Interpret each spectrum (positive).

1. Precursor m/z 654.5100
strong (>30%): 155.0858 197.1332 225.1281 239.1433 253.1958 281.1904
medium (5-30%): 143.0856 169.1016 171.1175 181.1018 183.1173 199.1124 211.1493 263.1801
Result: Formula candidates: C41H68NO5+ (score 0.80, explains 100%). Under C41H68NO5+: assigned ions: 281.1904 C20H25O+, 263.1801 C20H23+, 253.1958 C19H25+, 239.1433 C17H19O+, 225.1281 C16H17O+, 211.1493 C16H19+, 199.1124 C14H15O+, 197.1332 C15H17+, 183.1173 C14H15+, 181.1018 C14H13+, 171.1175 C13H15+, 169.1016 C13H13+, 155.0858 C12H11+, 143.0856 C11H11+. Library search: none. RT 761 s.

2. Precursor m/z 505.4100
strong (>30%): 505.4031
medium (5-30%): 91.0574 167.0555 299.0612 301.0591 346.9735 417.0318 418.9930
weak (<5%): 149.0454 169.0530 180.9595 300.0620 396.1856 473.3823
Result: Likely siloxane background ion. RT 726 s.

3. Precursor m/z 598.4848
strong (>30%): 256.2639 [C16H34NO+] 265.1950 [C20H25+] 283.2062 [C20H27O+]
medium (5-30%): 90.9768 143.0862 [C11H11+] 145.1016 [C11H13+] 157.1015 [C12H13+] 158.9644 185.1328 [C14H17+] 197.1331 [C15H17+] 199.1490 [C15H19+] 209.1327 [C16H17+] 226.9526 227.1439 [C16H19O+]
Result: Ion formula probably C38H64NO4+. RT 783 s.

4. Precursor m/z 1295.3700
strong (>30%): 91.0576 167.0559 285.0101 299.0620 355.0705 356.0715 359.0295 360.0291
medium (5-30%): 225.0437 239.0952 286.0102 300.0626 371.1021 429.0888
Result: Likely siloxane background ion. RT 722 s.

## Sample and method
Source given for the study: environmental samples
MS platform: Q Exactive
Study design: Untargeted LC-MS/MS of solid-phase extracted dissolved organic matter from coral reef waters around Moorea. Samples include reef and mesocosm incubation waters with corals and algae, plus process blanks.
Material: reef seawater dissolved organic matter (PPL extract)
Extract: solid-phase extraction (PPL)
Setting: coral reef, Moorea
Title: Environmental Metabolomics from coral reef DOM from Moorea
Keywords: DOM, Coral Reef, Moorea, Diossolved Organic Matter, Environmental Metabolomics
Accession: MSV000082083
